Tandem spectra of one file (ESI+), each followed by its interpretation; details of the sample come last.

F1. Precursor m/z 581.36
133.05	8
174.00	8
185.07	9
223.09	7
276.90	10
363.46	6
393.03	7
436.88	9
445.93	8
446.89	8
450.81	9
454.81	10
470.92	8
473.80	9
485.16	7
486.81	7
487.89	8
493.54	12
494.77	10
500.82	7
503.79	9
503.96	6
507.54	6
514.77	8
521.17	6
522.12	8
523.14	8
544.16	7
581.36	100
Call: Tentative composition C30H54NaO9+. Another ion of the same compound would help confirm this. Eluted at 316 s.

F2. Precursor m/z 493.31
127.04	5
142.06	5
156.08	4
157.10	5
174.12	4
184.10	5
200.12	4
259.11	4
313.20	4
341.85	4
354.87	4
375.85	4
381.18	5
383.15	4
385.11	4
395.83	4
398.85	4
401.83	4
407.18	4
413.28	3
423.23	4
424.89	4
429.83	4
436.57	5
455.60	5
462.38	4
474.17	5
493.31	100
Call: Tentative composition C26H46NaO7+. Another ion of the same compound would help confirm this. Eluted at 318 s.

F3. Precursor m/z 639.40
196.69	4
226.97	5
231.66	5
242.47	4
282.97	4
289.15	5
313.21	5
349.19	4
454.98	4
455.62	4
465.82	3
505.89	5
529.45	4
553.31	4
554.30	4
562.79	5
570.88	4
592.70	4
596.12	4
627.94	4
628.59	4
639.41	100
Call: Tentative composition C33H60NaO10+. Another ion of the same compound would help confirm this. Eluted at 366 s.

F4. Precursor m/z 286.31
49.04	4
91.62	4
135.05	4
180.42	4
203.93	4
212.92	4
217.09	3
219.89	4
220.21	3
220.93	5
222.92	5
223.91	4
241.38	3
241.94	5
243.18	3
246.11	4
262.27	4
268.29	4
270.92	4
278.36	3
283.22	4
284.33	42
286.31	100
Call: Tentative composition C18H40NO+. A better scan would help confirm this. Eluted at 410 s.

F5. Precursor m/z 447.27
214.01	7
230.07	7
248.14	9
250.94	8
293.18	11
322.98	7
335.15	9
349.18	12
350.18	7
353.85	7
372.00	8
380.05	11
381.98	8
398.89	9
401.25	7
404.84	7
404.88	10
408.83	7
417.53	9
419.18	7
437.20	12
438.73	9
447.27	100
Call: Tentative composition C24H40NaO6+. Another ion of the same compound would help confirm this. Eluted at 414 s.

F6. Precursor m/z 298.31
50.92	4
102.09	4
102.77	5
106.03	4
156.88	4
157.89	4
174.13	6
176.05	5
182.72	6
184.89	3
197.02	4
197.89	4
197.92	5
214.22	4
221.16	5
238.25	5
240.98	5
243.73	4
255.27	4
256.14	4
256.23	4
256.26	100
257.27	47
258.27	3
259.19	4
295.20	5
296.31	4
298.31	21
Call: Tentative composition C19H40NO+. A better scan would help confirm this. Eluted at 550 s.

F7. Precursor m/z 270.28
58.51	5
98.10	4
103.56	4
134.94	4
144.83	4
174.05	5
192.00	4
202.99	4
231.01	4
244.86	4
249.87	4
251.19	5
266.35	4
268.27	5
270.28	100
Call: Tentative composition C17H36NO+. A better scan would help confirm this. Eluted at 559 s.

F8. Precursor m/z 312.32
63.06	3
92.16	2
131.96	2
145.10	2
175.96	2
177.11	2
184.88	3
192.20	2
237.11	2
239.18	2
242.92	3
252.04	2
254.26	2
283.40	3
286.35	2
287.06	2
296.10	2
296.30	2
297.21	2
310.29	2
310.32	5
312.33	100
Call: Tentative composition C20H42NO+. A better scan would help confirm this. Eluted at 563 s.

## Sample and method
Organism: Cyanobacteria
Mass spectrometer: maXis
Preparation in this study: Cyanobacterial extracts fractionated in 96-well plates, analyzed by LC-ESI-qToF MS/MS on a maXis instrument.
Method: LC-ESI-qToF MS/MS, maXis
Project: Cyanobacteria
